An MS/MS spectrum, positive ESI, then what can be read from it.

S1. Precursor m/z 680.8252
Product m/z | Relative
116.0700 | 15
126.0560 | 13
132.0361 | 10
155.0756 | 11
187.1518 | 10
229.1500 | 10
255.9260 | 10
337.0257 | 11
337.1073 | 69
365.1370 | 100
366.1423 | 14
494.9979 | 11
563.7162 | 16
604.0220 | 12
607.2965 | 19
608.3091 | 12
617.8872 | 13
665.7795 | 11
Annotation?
Small ions: 126.0560 C6H8NO2+, 116.0700 C5H10NO2+. RT = 175 s

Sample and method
Species: Homo sapiens
Mass spectrometer: impact
Preparation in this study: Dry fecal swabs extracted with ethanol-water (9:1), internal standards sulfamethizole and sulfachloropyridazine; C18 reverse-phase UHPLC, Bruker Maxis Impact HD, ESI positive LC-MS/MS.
Sample: material: feces; time: day 2; extract: ethanol-water (9:1); clinical group: healthy; method: C18 reverse phase, ESI positive, Maxis Impact HD
Data set: Malawi Legume Study
